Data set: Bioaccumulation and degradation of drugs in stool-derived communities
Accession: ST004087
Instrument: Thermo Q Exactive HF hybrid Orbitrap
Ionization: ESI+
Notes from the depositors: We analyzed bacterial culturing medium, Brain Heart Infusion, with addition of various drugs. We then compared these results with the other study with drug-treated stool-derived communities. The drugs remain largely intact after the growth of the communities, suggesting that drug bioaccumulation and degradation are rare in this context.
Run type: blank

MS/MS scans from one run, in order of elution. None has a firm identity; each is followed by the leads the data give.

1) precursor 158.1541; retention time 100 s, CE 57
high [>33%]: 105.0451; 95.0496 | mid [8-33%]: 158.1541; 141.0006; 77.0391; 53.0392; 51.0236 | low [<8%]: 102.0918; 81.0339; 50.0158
Best ion formula, uncertain: C9H20NO+. The call may need more than this one scan. Much of the strong signal is not assigned to this ion. The spectrum may be mixed.

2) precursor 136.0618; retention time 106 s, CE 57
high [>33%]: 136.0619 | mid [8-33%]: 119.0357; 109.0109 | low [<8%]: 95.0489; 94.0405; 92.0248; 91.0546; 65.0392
Ion formula C5H6N5+; adduct and structure open. The spectrum may be mixed.

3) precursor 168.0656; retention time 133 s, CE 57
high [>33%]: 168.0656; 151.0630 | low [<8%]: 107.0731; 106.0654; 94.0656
C8H10NO3+; most likely C8H9NO3 as [M+H]+. No structure assigned.
Candidates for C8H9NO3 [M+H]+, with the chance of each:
  0.07 Cc1cc(NO)cc(C(=O)O)c1 (in silico)
  0.05 3,5-dimethyl-1-oxidopyridin-1-ium-4-carboxylic acid, Cc1c[n+]([O-])cc(C)c1C(=O)O
  0.88 something else
Assigned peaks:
  94.0656 = C6H8N+ loss of C2H2O3
  106.0654 = C7H8N+ loss of CH2O3
  107.0731 = C7H9N+•
  151.0630 = C8H9NO2+•
  168.0656 = precursor

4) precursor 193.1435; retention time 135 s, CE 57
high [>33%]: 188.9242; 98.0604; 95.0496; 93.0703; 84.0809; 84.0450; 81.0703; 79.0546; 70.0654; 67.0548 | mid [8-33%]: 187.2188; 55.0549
By mass alone: 84.0809 C5H10N+, 70.0654 C4H8N+. No formula scored well. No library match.

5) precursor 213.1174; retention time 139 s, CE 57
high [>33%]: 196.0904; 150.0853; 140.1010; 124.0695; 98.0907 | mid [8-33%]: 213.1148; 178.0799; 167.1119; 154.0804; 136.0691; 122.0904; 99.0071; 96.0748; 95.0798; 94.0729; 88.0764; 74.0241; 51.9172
Mass differences fit NH3 to 196.0904, H2O + NH3 to 178.0799, CH2O2 to 167.1119. No formula scored well. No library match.

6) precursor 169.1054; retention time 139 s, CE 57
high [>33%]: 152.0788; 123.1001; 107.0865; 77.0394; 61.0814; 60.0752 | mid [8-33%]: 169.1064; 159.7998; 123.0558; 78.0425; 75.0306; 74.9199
Mass differences fit NH3 to 152.0788, CH2O2 to 123.1001. No formula scored well. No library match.

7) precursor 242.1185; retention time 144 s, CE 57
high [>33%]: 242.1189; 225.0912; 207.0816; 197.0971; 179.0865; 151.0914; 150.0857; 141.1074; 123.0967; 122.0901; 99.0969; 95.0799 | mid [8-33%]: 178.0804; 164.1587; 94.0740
Mass differences fit H2O + NH3 to 207.0816, CH3NO to 197.0971. No formula scored well. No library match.

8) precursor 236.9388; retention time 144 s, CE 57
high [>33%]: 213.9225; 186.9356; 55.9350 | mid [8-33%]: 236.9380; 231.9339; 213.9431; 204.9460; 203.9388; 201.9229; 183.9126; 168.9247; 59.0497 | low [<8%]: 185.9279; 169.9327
Reads as inorganic or metal-containing ion.

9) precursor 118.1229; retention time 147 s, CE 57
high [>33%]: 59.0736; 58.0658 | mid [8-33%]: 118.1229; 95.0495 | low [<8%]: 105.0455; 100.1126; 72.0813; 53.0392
C6H16NO+; most likely C6H15NO as [M+H]+. No structure assigned. The spectrum may be mixed.
Candidates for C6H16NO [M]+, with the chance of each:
  0.12 2-methylcholine, CC(O)C[N+](C)(C)C
  0.04 3-hydroxypropyl(trimethyl)azanium, C[N+](C)(C)CCCO
  0.84 something else
Assigned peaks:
  58.0658 = C3H8N+ loss of C3H8O
  100.1126 = C6H14N+ loss of H2O
  118.1229 = precursor

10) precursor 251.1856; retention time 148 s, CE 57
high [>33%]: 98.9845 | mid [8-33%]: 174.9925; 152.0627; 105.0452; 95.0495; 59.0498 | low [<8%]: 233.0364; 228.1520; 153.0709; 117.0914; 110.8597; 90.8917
C12H27O5+; most likely C12H26O5 as [M+H]+. No structure assigned. Much of the strong signal is not assigned to this ion.

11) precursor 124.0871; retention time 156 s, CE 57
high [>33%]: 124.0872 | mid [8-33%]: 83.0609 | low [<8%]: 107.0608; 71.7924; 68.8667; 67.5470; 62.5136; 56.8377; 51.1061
Ion formula C6H10N3+; adduct and structure open. A better scan would help confirm this.
Assigned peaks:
  83.0609 = C4H7N2+ loss of C2H3N
  107.0608 = C6H7N2+ loss of NH3
  124.0872 = precursor

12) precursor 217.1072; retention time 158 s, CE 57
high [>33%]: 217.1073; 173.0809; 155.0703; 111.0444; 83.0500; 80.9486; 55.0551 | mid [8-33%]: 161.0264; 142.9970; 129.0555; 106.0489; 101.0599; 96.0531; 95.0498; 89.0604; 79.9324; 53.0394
C10H17O5+; most likely C10H16O5 as [M+H]+. No structure assigned.
Candidates, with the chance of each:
  0.30 Lactone G (AA-DEG), O=C1CCCCC(=O)OCCOCCO1 as [M+H]+
  0.17 bis(2-hydroxyethyl) hexanedioate, O=C(CCCCC(=O)OCCO)OCCO as [M+H-H2O]+
  0.53 something else
Assigned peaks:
  53.0394 = C4H5+
  55.0551 = C4H7+
  83.0500 = C5H7O+
  89.0604 = C4H9O2+
  95.0498 = C6H7O+
  101.0599 = C5H9O2+
  111.0444 = C6H7O2+
  129.0555 = C6H9O3+ loss of C4H8O2
  155.0703 = C8H11O3+ loss of C2H6O2
  173.0809 = C8H13O4+ loss of C2H4O
  217.1073 = precursor

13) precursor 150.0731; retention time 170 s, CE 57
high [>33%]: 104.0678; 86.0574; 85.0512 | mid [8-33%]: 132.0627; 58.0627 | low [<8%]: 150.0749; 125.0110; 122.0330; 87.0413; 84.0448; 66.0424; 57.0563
Mass differences fit H2O to 132.0627, CH2O2 to 104.0678, CH2O2 + H2O to 86.0574. No formula scored well. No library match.

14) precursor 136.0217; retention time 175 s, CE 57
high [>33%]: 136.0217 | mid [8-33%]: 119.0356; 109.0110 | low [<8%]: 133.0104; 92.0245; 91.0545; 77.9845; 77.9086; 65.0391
Ion formula C7H6NS+; adduct and structure open.

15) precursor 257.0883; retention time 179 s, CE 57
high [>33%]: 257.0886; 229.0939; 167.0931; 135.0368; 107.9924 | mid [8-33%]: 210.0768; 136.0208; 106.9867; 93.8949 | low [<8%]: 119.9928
Mass differences fit CO to 229.0939. By mass alone: 167.0931 C7H11N4O+. No formula scored well. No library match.
